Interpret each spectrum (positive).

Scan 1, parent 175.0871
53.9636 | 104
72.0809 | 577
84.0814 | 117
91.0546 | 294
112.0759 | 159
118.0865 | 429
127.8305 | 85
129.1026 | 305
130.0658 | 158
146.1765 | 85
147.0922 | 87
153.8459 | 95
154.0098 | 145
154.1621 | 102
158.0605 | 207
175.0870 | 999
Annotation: Tentative composition C10H11N2O+. Energy setting: 30.

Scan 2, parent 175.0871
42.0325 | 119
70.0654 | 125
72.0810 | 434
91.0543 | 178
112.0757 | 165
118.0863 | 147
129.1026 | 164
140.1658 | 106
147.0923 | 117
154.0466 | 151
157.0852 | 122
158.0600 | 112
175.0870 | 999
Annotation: The ion is C10H11N2O+. A better scan would help confirm this. Energy setting: 30.

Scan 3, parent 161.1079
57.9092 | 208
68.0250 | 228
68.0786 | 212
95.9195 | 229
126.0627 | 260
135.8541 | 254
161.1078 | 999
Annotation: Tentative composition C10H13N2+. A better scan would help confirm this. Energy setting: 20.

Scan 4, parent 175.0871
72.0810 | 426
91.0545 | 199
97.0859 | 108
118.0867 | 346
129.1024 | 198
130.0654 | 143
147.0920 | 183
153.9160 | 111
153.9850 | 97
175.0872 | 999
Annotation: The ion is C10H11N2O+. A better scan would help confirm this. Energy setting: 30.

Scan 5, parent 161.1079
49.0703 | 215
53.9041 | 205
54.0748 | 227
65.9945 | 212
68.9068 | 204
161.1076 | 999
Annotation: Tentative composition C10H13N2+. A better scan would help confirm this. Energy setting: 20.

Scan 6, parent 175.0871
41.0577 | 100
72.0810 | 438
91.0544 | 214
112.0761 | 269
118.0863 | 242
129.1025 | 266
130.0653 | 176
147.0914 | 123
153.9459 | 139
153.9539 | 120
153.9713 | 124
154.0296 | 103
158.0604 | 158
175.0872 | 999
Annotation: The ion is C10H11N2O+. A better scan would help confirm this. Energy setting: 30.

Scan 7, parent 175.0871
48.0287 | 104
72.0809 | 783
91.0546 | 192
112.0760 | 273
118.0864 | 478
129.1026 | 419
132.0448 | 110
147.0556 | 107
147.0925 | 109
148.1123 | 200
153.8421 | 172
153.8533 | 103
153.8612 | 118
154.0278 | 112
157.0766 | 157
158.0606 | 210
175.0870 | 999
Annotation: The ion is C10H11N2O+. A better scan would help confirm this. Energy setting: 30.

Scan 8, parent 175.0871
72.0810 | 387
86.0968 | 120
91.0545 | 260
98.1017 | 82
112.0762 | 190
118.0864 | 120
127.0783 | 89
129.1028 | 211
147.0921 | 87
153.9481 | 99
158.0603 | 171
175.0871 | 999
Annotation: The ion is C10H11N2O+. A better scan would help confirm this. Energy setting: 30.

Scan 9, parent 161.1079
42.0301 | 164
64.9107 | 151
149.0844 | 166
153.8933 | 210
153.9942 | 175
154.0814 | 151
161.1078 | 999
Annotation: Tentative composition C10H13N2+. A better scan would help confirm this. Energy setting: 20.

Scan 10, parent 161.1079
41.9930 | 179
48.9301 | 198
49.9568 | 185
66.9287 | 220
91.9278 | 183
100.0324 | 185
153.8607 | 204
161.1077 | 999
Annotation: Tentative composition C10H13N2+. A better scan would help confirm this. Energy setting: 20.

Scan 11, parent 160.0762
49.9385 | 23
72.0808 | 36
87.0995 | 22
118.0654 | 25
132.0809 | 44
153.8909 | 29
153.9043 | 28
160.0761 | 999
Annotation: Likely formula C10H9NO ([M+H]+, ion C10H10NO+). Energy setting: 50.

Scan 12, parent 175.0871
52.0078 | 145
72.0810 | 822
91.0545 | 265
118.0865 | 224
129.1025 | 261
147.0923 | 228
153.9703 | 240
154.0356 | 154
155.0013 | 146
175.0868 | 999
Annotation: The ion is C10H11N2O+. A better scan would help confirm this. Energy setting: 30.

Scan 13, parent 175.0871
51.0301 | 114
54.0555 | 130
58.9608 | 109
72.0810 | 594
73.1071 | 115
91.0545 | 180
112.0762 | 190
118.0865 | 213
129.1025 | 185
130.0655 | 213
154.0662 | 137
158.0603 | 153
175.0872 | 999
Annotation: Neutral losses: NH3 to 158.0603, CH3NO to 130.0655. By mass alone: 130.0655 C9H8N+, 91.0545 C7H7+. Formula: undetermined. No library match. Energy setting: 30.

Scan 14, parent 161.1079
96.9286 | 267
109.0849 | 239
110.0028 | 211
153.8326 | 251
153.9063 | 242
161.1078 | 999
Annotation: Tentative composition C10H13N2+. A better scan would help confirm this. Energy setting: 20.

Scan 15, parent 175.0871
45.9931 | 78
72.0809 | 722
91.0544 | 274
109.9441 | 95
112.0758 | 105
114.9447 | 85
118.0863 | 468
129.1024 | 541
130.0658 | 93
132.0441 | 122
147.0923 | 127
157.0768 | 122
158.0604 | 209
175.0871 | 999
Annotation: Tentative composition C10H11N2O+. Energy setting: 30.

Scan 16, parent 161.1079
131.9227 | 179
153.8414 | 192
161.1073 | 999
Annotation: Tentative composition C10H13N2+. A better scan would help confirm this. Energy setting: 20.

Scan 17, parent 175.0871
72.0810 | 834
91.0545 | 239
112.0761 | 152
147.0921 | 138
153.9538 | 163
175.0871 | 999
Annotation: The ion is C10H11N2O+. A better scan would help confirm this. Energy setting: 30.

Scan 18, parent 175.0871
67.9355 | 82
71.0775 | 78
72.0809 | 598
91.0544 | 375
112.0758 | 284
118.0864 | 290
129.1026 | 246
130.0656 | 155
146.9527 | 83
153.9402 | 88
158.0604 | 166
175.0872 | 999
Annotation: The ion is C10H11N2O+. A better scan would help confirm this. Energy setting: 30.

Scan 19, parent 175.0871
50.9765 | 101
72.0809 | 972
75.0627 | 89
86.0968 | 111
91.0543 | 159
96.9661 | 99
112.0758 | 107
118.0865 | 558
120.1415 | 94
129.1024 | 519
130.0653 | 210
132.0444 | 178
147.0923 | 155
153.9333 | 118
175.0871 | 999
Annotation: The ion is C10H11N2O+. A better scan would help confirm this. Energy setting: 30.

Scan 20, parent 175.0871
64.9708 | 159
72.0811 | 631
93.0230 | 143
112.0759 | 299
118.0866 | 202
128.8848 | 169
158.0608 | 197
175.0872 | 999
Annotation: The ion is C10H11N2O+. A better scan would help confirm this. Energy setting: 30.

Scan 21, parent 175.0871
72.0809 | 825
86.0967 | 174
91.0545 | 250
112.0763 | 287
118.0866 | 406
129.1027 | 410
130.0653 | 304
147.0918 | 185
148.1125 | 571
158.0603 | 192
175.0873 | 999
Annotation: Tentative composition C10H11N2O+. A better scan would help confirm this. Energy setting: 30.

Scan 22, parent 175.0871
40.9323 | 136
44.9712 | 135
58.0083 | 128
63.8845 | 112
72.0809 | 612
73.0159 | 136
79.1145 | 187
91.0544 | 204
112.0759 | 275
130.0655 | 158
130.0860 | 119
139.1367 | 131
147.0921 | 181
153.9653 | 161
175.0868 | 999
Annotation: The ion is C10H11N2O+. A better scan would help confirm this. Energy setting: 30.

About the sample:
Sample origin: Bacteroides uniformis
MS platform: Thermo Orbitrap Exploris 480
Material: culture supernatant
Medium: tryptic soy broth
Strain: strain A7
Sample metadata: sample source: Human gut bacteria; chromatography: Reversed phase; CORTECS UPLC T3 (50 x 2.1mm, 1.6um); condition: Control
Title: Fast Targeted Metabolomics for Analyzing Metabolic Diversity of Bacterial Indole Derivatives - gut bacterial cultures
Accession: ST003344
